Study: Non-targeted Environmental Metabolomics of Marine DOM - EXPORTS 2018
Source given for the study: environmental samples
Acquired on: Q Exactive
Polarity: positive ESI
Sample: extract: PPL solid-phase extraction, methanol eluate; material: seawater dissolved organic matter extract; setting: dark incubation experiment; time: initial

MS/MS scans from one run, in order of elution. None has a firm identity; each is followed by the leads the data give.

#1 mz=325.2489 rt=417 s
81.0701 20 C6H9+
93.0700 18 C7H9+
107.0856 17 C8H11+
119.0856 17 C9H11+
121.1013 20 C9H13+
131.0857 17 C10H11+ loss of C8H22N2O3
133.1012 26 C10H13+ loss of C8H20N2O3
135.1169 19 C10H15+ loss of C8H18N2O3
145.1013 21 C11H13+ loss of C7H20N2O3
147.1169 28 C11H15+ loss of C7H18N2O3
161.0962 28 C11H13O+ loss of C7H20N2O2
171.1169 23 C13H15+ loss of C5H18N2O3
175.1119 31 C12H15O+ loss of C6H18N2O2
189.1275 19
227.1797 20 C17H23+ loss of CH10N2O3
237.1642 26
255.1746 59
272.2011 46 C18H26NO+ loss of 2 H2O + NH3
273.1852 100
290.2117 77 C18H28NO2+ loss of H2O + NH3
291.1956 31
325.2494 39 C18H33N2O3+ (precursor)
Result: Ion formula probably C18H33N2O3+. Another ion of the same compound would help confirm this. Estimated probability 0.51.

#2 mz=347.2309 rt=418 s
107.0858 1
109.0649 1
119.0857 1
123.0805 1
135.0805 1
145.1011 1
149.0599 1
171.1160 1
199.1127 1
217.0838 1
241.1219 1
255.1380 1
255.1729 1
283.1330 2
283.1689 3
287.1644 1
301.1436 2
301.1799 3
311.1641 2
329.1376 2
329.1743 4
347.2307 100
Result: Low-mass fragments fit 145.1011 C11H13+, 135.0805 C9H11O+, 119.0857 C9H11+, 109.0649 C7H9O+, 107.0858 C8H11+. Formula: undetermined. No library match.

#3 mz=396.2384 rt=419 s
95.0491 22 C6H7O+
95.0855 25 C7H11+
97.0649 21 C6H9O+
99.0441 20 C5H7O2+
121.1012 22 C9H13+
123.0806 25
135.0802 19 C9H11O+
157.1012 19 C12H13+
269.1534 21 C18H21O2+ loss of C3H13NO4
273.1493 21
287.1633 21
297.1475 23
301.1442 24 C18H21O4+ loss of C3H13NO2
315.1592 49 C19H23O4+ loss of C2H11NO2
319.1541 19 C18H23O5+ loss of C3H11NO
333.1699 47 C19H25O5+ loss of C2H9NO
343.1541 48
343.1917 28
355.1526 24
361.1644 100
361.2023 30
379.1758 74
Result: Likely formula C21H30O6 ([M+NH4]+, ion C21H34NO6+). Estimated probability 0.74.

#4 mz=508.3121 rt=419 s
87.0442 9 C4H7O2+
89.0598 66 C4H9O2+
91.0542 5 C7H7+
93.0699 16 C7H9+
95.0492 5 C6H7O+
103.0544 2
119.0491 3
121.0648 100 C8H9O+
131.0705 3
133.0860 44 C6H13O3+
135.0806 2
147.0804 8 C10H11O+
149.0959 3
165.0911 47 C10H13O2+
177.1123 11 C8H17O4+
191.1066 3
209.1173 17 C12H17O3+
221.1374 2
491.2858 10 C24H43O10+ loss of NH3
Result: [M+NH4]+ of C24H42O10, probably OCCOCCOCCOCCOCCOCCOCCOCCOCCOc1ccccc1. Likely class: Phenol ethers. Estimated probability 0.76.
Candidates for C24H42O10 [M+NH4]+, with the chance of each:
OCCOCCOCCOCCOCCOCCOCCOCCOCCOc1ccccc1, p=0.76
not listed, p=0.24

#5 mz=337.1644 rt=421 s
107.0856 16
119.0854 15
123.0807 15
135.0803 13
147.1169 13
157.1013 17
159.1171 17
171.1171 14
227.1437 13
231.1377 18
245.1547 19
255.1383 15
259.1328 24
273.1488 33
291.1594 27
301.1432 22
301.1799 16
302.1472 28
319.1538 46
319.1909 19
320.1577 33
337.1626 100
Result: Precursor loses H2O to 319.1538, 2 H2O to 301.1432, CH2O2 to 291.1594, CH2O2 + H2O to 273.1488. Low-mass fragments fit 171.1171 C13H15+, 159.1171 C12H15+, 157.1013 C12H13+, 147.1169 C11H15+, 135.0803 C9H11O+, 119.0854 C9H11+, 107.0856 C8H11+. Formula: undetermined. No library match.

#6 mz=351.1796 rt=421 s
107.0855 18 C8H11+
109.0646 12 C7H9O+
121.1011 11 C9H13+
123.0806 14
135.0803 14 C9H11O+
145.1014 13 C11H13+
159.1167 13 C12H15+ loss of C7H12O6
161.0963 11 C11H13O+ loss of C8H14O5
175.1115 12 C12H15O+ loss of C7H12O5
231.1378 11 C15H19O2+ loss of C4H8O4
245.1537 13 C16H21O2+ loss of C3H6O4
259.1693 17 C17H23O2+ loss of C2H4O4
269.1536 15 C18H21O2+ loss of CH6O4
273.1483 11 C17H21O3+ loss of C2H6O3
287.1643 31 C18H23O3+ loss of CH2O2 + H2O
291.1587 13 C17H23O4+ loss of C2H4O2
293.1367 18
305.1750 13 C18H25O4+ loss of CH2O2
315.1591 34 C19H23O4+ loss of 2 H2O
333.1697 46 C19H25O5+ loss of H2O
334.1717 15
351.1787 100 C19H27O6+ (precursor)
Result: Likely formula C19H26O6 ([M+H]+, ion C19H27O6+). Estimated probability 0.88.

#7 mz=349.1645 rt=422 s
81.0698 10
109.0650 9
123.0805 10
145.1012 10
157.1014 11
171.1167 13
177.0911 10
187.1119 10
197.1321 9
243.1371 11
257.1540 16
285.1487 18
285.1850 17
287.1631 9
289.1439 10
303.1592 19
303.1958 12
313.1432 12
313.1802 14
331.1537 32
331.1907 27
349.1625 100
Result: Precursor loses H2O to 331.1537, 2 H2O to 313.1432, CH2O2 to 303.1592, CH2O2 + H2O to 285.1487. Low-mass fragments fit 171.1167 C13H15+, 157.1014 C12H13+, 145.1012 C11H13+, 109.0650 C7H9O+, 81.0698 C6H9+. Formula: undetermined. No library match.

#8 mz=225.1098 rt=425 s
81.0701 6 C6H9+ loss of C4H9NaO4
85.0650 6 C5H9O+ loss of C5H9NaO3
95.0856 8 C7H11+ loss of C3H7NaO4
99.0441 7 C5H7O2+ loss of C5H11NaO2
105.0699 4 C8H9+ loss of C2H9NaO4
107.0855 12 C8H11+ loss of C2H7NaO4
109.1012 100 C8H13+ loss of C2H5NaO4
113.0597 5 C6H9O2+ loss of C4H9NaO2
119.0856 6 C9H11+ loss of CH7NaO4
121.1012 15 C9H13+ loss of CH5NaO4
123.0804 4
127.1118 5 C8H15O+ loss of C2H3NaO3
131.0855 6 C10H11+ loss of H7NaO4
137.0960 5 C9H13O+ loss of CH5NaO3
147.1168 16
149.0962 24 C10H13O+ loss of H5NaO3
161.1326 7
165.0911 7 C10H13O2+ loss of H5NaO2
165.1274 10
189.1274 12
207.1381 18
225.1101 87 C10H18NaO4+ (precursor)
Result: Ion formula probably C10H18NaO4+. Estimated probability 0.75.

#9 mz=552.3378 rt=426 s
87.0442 9 C4H7O2+
89.0598 64 C4H9O2+
91.0541 7 C7H7+
93.0700 21 C7H9+
95.0490 6 C6H7O+
97.0648 5 C6H9O+
107.0496 3
109.0649 4 C7H9O+
119.0857 4
121.0648 100 C8H9O+
123.0808 6
133.0859 43 C6H13O3+
139.0753 5 C8H11O2+
147.0804 9 C10H11O+
165.0910 51 C10H13O2+
177.1129 14 C8H17O4+
191.1060 3
209.1169 12 C12H17O3+
221.1351 3
347.1538 3
437.2313 4
535.3135 3
Result: [M+NH4]+ of C26H46O11, probably OCCOCCOCCOCCOCCOCCOCCOCCOCCOCCOc1ccccc1. Estimated probability 0.73.
Candidates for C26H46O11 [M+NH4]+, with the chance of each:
OCCOCCOCCOCCOCCOCCOCCOCCOCCOCCOc1ccccc1, p=0.73
not listed, p=0.27

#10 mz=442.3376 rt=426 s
81.0703 4 C6H9+
93.0698 4
97.0649 4 C6H9O+
99.0805 4 C6H11O+
101.0961 4 C6H13O+
107.0856 4 C8H11+
109.0650 4 C7H9O+
115.0754 10 C6H11O2+
117.0910 100 C6H13O2+
121.1013 4 C9H13+
133.1013 4
161.0958 4
175.1328 35 C9H19O3+
233.1747 13 C12H25O4+
251.1854 6 C12H27O5+ loss of C9H21NO3
343.1901 5
361.2005 6
389.1968 9
401.1566 5
407.1595 8
407.2068 7
425.3101 11 C21H45O8+ loss of NH3
Result: [M+NH4]+ of C21H44O8, probably PPG (7), CC(O)COC(C)COC(C)COC(C)COC(C)COC(C)COC(C)CO. Estimated probability 0.71.
Candidates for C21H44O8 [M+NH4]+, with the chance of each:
PPG (7), CC(O)COC(C)COC(C)COC(C)COC(C)COC(C)COC(C)CO, p=0.71
CC(O)COCC(C)OCC(C)OCC(C)OCC(C)OCC(C)OCC(C)O, p=0.04
not listed, p=0.25

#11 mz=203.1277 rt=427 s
79.0544 8 C6H7+ loss of C4H12O4
81.0700 6 C6H9+ loss of C4H10O4
83.0856 20 C6H11+ loss of C4H8O4
93.0699 8 C7H9+ loss of C3H10O4
97.1012 79 C7H13+ loss of C3H6O4
107.0855 29 C8H11+ loss of C2H8O4
111.0804 3
117.0699 2
125.0961 100 C8H13O+ loss of C2H6O3
135.0804 21 C9H11O+ loss of CH8O3
139.0515 2
143.1066 3
153.0910 14 C9H13O2+ loss of CH6O2
157.1223 7 C9H17O2+ loss of CH2O2
171.1016 4 C9H15O3+ loss of CH4O
189.1121 3
203.1277 32 C10H19O4+ (precursor)
Result: [M+H]+ of C10H18O4; best candidate, uncertain: COC(=O)CCCCCCCC(=O)O. Estimated probability 0.66.
Candidates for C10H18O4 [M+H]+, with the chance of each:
COC(=O)CCCCCCCC(=O)O, p=0.66
Sebacic acid, O=C(O)CCCCCCCCC(=O)O, p=0.09
not listed, p=0.25

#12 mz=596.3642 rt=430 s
87.0441 11 C4H7O2+
89.0598 78 C4H9O2+
91.0540 5 C7H7+
93.0699 20 C7H9+
95.0495 6 C6H7O+
109.0648 7 C7H9O+
119.0493 6 C8H7O+
119.0862 4
121.0648 100 C8H9O+
131.0704 8 C6H11O3+
133.0860 58 C6H13O3+
135.0800 6 C9H11O+
145.1014 5 C11H13+
147.0807 10 C10H11O+
163.1122 6 C11H15O+
165.0912 43 C10H13O2+
175.0970 5 C8H15O4+
177.1127 14 C8H17O4+
191.1065 4
209.1167 15 C12H17O3+
437.5273 4
579.3384 6 C28H51O12+ loss of NH3
Result: [M+NH4]+ of C28H50O12, probably OCCOCCOCCOCCOCCOCCOCCOCCOCCOCCOCCOc1ccccc1. Likely class: Phenol ethers. Estimated probability 0.76.
Candidates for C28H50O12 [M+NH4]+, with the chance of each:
OCCOCCOCCOCCOCCOCCOCCOCCOCCOCCOCCOc1ccccc1, p=0.76
not listed, p=0.24

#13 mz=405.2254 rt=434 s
81.0702 5 C6H9+
91.0543 5 C7H7+
99.0440 5 C5H7O2+
107.0857 7 C8H11+
109.0648 6 C7H9O+
119.0855 5 C9H11+
123.0806 6
135.0805 5 C9H11O+
137.0964 5 C9H13O+
157.1014 5 C12H13+
159.1165 5 C12H15+
161.0958 5 C11H13O+
279.1202 18 C13H20NaO5+ loss of C8H14O
299.1639 5 C19H23O3+ loss of C2H11NaO3
313.1804 5 C20H25O3+ loss of CH9NaO3
323.1459 53 C15H24NaO6+ loss of C6H10
341.1744 7
359.1850 5
369.1693 7
369.2067 5
387.1780 11
405.2271 100 C21H34NaO6+ (precursor)
Result: Ion formula probably C21H34NaO6+. This spectrum alone may not be enough to confirm it. Estimated probability 0.58.

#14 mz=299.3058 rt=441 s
80.9481 1
81.0700 3 C6H9+
95.0492 1
95.0854 1
100.1121 19 C6H14N+ loss of C12H25NO
107.0854 1
109.0648 2
109.1013 1
111.0443 1
123.0803 1
123.1168 3 C9H15+ loss of C9H24N2O
133.1008 1
139.0747 1
145.1010 1
159.1169 1
161.0963 1
175.1116 1
240.2324 45 C15H30NO+ loss of C3H9N
244.0933 1
263.1237 1
282.1410 1
299.3058 100 C18H39N2O+ (precursor)
Result: Likely formula C18H38N2O ([M+H]+, ion C18H39N2O+). Estimated probability 0.75.

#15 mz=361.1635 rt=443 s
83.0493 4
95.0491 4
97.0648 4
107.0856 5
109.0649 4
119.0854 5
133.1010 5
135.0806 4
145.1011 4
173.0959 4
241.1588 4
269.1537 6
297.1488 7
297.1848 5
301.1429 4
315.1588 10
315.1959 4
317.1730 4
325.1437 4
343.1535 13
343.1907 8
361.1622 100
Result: Precursor loses H2O to 343.1535, CO2 to 317.1730, CH2O2 to 315.1588, C2H4O2 to 301.1429. Low-mass fragments fit 173.0959 C12H13O+, 145.1011 C11H13+, 135.0806 C9H11O+, 133.1010 C10H13+, 119.0854 C9H11+, 109.0649 C7H9O+, 107.0856 C8H11+, 97.0648 C6H9O+, 95.0491 C6H7O+, 83.0493 C5H7O+. Formula: undetermined. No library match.

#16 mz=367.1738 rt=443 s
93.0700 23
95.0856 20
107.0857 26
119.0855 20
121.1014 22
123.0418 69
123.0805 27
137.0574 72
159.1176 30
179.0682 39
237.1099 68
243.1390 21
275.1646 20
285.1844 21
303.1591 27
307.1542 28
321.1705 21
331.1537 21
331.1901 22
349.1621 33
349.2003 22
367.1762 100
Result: Precursor loses H2O to 349.1621, 2 H2O to 331.1537. Low-mass fragments fit 121.1014 C9H13+, 119.0855 C9H11+, 107.0857 C8H11+, 95.0856 C7H11+, 93.0700 C7H9+. Formula candidates: C17H28NaO7+ (65% of fragment height). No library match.

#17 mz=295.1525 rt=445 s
93.0698 3 C7H9+
107.0856 4 C8H11+ loss of C6H13NaO5
109.1014 3 C8H13+ loss of C6H11NaO5
119.0857 4 C9H11+ loss of C5H13NaO5
121.1013 3 C9H13+ loss of C5H11NaO5
123.0417 6 C5H8NaO2+ loss of C9H16O3
123.0803 5
133.1011 3 C10H13+ loss of C4H11NaO5
145.1012 3 C11H13+ loss of C3H11NaO5
159.1167 3 C12H15+ loss of C2H9NaO5
179.0687 4 C8H12NaO3+ loss of C6H12O2
189.1277 3 C13H17O+ loss of CH7NaO4
195.1000 5 C9H16NaO3+ loss of C5H8O2
217.1227 4 C14H17O2+ loss of H7NaO3
231.1379 4
235.1324 4 C14H19O3+ loss of H5NaO2
237.1100 12 C11H18NaO4+ loss of C3H6O
249.1485 3
259.1338 3
263.1266 5 C13H20NaO4+ loss of CH4O
277.1434 7
295.1514 100 C14H24NaO5+ (precursor)
Result: Ion formula probably C14H24NaO5+. This scan alone may not settle the call. Estimated probability 0.69.

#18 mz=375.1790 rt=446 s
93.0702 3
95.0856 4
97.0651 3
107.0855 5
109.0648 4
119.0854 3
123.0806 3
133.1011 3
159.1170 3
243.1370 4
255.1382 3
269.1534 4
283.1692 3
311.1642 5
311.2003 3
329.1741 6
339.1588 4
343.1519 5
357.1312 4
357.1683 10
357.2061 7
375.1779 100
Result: Precursor loses H2O to 357.1683, CH4O to 343.1519, CH2O2 to 329.1741, CH2O2 + H2O to 311.1642. Low-mass fragments fit 159.1170 C12H15+, 133.1011 C10H13+, 119.0854 C9H11+, 109.0648 C7H9O+, 107.0855 C8H11+, 97.0651 C6H9O+, 95.0856 C7H11+, 93.0702 C7H9+. Formula: undetermined. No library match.

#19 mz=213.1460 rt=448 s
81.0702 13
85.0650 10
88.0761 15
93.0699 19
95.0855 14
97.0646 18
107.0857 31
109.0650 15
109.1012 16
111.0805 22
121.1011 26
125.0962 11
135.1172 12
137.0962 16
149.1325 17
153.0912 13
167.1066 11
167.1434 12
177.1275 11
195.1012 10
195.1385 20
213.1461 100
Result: Low-mass fragments fit 153.0912 C9H13O2+, 137.0962 C9H13O+. Formula: undetermined. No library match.

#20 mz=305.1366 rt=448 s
109.0649 8 C7H9O+ loss of C8H13NaO4
123.0804 6
151.0756 6 C9H11O2+ loss of C6H11NaO3
157.1013 7 C12H13+ loss of C3H9NaO5
159.1167 6 C12H15+ loss of C3H7NaO5
171.1173 6 C13H15+ loss of C2H7NaO5
173.0963 14 C12H13O+ loss of C3H9NaO4
173.1330 6 C13H17+ loss of C2H5NaO5
189.0897 6 C10H14NaO2+ loss of C5H8O3
199.1120 6 C14H15O+ loss of CH7NaO4
203.1065 6 C13H15O2+ loss of C2H7NaO3
213.1278 5 C15H17O+ loss of H5NaO4
237.1098 13 C11H18NaO4+ loss of C4H4O
241.1597 7
245.1153 74 C13H18NaO3+ loss of C2H4O2
245.1522 12
259.1325 6
259.1692 11
269.1530 7
287.1286 6
287.1640 22
305.1362 100 C15H22NaO5+ (precursor)
Result: Likely formula C15H22O5 ([M+Na]+, ion C15H22NaO5+). Estimated probability 0.75.

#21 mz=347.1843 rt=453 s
97.0649 4 C6H9O+
107.0855 5 C8H11+
109.0649 4 C7H9O+
109.1013 4 C8H13+
121.0649 4 C8H9O+
121.1012 4 C9H13+
123.0806 4
133.1011 4 C10H13+
145.1018 4 C11H13+
159.1170 5 C12H15+ loss of C8H12O5
171.1167 4 C13H15+ loss of C7H12O5
187.1120 4 C13H15O+ loss of C7H12O4
223.1486 4 C17H19+ loss of C3H8O5
269.1538 5 C18H21O2+ loss of C2H6O3
283.1691 9 C19H23O2+ loss of CH2O2 + H2O
287.1645 4 C18H23O3+ loss of C2H4O2
301.1438 4 C18H21O4+ loss of C2H6O
301.1801 12 C19H25O3+ loss of CH2O2
311.1641 9 C20H23O3+ loss of 2 H2O
329.1376 6
329.1747 16 C20H25O4+ loss of H2O
347.1836 100 C20H27O5+ (precursor)
Result: Ion formula probably C20H27O5+. This scan alone may not settle the call. Estimated probability 0.86.

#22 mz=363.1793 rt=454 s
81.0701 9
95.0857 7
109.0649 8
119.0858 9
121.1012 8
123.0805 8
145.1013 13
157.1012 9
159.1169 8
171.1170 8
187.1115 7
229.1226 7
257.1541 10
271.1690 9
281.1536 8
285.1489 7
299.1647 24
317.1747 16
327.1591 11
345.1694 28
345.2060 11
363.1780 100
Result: Precursor loses H2O to 345.1694, 2 H2O to 327.1591, CH2O2 to 317.1747. Low-mass fragments fit 171.1170 C13H15+, 159.1169 C12H15+, 157.1012 C12H13+, 145.1013 C11H13+, 121.1012 C9H13+, 119.0858 C9H11+, 109.0649 C7H9O+, 95.0857 C7H11+, 81.0701 C6H9+. Formula: undetermined. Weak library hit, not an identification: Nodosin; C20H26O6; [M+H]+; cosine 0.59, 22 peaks.
